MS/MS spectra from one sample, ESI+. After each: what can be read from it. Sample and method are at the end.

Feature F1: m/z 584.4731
87.0439 ... 5 = C4H7O2+
89.0595 ... 100 = C4H9O2+
133.0857 ... 62
177.1121 ... 14 = C8H17O4+
221.1384 ... 3
283.1751 ... 5 = C12H27O7+
327.2009 ... 4 = C14H31O8+
371.2269 ... 42 = C16H35O9+
Assignment: Tentatively CCCCCCCCCCCCCCOCCOCCOCCOCCOCCOCCOCCOCCO or a related isomer (C30H62O9, [M+NH4]+). Likely class: Organooxygen compounds. tR 810 s.
Chance of each structure for C30H62O9 [M+NH4]+: CCCCCCCCCCCCCCOCCOCCOCCOCCOCCOCCOCCOCCO, p=60% | not listed, p=40%

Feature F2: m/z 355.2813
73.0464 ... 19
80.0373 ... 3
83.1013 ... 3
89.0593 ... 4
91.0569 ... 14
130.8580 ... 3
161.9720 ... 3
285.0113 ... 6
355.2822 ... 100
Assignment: Reads as siloxane background ion. tR 801 s.

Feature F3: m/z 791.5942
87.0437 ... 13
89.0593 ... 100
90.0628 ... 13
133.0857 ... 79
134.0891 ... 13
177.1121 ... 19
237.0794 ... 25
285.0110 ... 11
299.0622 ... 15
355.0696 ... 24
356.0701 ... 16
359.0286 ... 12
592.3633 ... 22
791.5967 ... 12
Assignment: Best ion formula, uncertain: C39H84NO14+. What was isolated is the M+1 isotope of that ion. tR 801 s.

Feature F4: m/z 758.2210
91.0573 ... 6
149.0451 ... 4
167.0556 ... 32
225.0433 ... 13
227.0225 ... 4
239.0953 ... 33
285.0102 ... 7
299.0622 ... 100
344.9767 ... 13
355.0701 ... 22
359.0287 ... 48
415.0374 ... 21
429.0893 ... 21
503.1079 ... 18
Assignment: Reads as siloxane background ion. tR 813 s.

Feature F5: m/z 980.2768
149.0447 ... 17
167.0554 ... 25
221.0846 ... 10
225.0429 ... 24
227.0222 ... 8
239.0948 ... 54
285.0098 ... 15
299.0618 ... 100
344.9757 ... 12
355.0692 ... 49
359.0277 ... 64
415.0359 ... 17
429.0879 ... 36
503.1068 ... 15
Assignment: Reads as siloxane background ion. tR 824 s.

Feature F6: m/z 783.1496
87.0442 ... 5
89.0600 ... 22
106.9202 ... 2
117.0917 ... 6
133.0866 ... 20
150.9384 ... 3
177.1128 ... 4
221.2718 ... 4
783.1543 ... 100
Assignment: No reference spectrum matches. No confident formula. By mass alone: 89.0600 C4H9O2+, 87.0442 C4H7O2+. Possible markers: 89.0600 (polyethylene glycol unit). tR 816 s.

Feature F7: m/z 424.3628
87.0439 ... 2
89.0593 ... 100
133.0856 ... 59
151.0961 ... 5 = C6H15O4+
177.1125 ... 6
195.1226 ... 9 = C8H19O5+
239.1490 ... 60 = C10H23O6+
Assignment: Likely Laureth-5, CCCCCCCCCCCCOCCOCCOCCOCCOCCO or a close isomer (C22H46O6, [M+NH4]+). tR 817 s.
Chance of each structure for C22H46O6 [M+NH4]+: Laureth-5, CCCCCCCCCCCCOCCOCCOCCOCCOCCO, p=24% | CCCCCCCCCCC(C)OCCOCCOCCOCCOCCO, p=17% | CCCCCCCCCC(CC)OCCOCCOCCOCCOCCO, p=9% | CCCCCCCC(CCCC)OCCOCCOCCOCCOCCO, p=4% | not listed, p=46%

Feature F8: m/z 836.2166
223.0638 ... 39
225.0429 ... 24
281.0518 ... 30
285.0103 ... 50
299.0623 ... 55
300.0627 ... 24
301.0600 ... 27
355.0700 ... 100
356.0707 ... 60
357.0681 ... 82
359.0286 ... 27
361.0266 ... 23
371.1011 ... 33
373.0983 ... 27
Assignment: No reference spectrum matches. No confident formula. tR 822 s.

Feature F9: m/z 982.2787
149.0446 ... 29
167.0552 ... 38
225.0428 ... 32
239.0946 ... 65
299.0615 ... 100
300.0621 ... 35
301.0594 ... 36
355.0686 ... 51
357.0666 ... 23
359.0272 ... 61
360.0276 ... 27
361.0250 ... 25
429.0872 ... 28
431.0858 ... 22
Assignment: Reads as siloxane background ion. tR 820 s.

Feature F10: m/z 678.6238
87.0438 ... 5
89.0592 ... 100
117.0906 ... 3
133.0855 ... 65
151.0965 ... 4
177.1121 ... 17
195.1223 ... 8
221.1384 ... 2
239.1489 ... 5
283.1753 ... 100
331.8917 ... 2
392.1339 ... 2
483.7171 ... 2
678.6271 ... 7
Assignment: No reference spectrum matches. No confident formula. By mass alone: 89.0592 C4H9O2+. Possible markers: 89.0592 (polyethylene glycol unit). tR 801 s.

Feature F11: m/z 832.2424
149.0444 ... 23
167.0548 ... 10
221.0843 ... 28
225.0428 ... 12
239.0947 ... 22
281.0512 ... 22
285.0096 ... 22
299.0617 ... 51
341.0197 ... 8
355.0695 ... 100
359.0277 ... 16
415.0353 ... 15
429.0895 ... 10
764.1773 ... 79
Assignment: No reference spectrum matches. No confident formula. Losses from the precursor: C5H8 to 764.1773. By mass alone: 149.0444 C5H9O5+. tR 816 s.

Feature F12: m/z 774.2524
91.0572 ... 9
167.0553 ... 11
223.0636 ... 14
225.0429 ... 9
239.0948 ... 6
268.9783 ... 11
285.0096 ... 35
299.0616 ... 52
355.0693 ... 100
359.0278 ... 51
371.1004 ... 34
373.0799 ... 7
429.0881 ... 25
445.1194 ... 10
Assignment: Reads as siloxane background ion. tR 822 s.

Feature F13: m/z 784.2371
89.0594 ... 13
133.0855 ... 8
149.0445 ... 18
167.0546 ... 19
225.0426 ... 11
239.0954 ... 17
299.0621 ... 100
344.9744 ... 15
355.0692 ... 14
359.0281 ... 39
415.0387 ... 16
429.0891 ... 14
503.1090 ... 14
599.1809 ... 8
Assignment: Reads as siloxane background ion. tR 815 s.

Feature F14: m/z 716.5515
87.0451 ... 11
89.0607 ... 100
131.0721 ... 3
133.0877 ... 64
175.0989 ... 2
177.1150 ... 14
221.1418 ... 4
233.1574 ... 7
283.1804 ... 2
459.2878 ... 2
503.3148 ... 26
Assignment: Best ion formula, uncertain: C36H78NO12+. A better scan would help confirm this. tR 819 s.

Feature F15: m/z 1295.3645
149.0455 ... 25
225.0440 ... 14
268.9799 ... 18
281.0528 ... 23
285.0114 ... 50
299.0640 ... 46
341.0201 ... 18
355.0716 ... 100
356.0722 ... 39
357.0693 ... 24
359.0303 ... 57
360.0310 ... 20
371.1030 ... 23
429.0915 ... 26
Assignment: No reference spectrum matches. No confident formula. By mass alone: 149.0455 C6H5N4O+. tR 798 s.

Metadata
Acquired on: Orbitrap ID-X
Preparation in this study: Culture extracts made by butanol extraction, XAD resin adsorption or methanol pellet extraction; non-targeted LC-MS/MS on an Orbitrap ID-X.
Method: Orbitrap ID-X LC-MS/MS
Run type: standard
Title: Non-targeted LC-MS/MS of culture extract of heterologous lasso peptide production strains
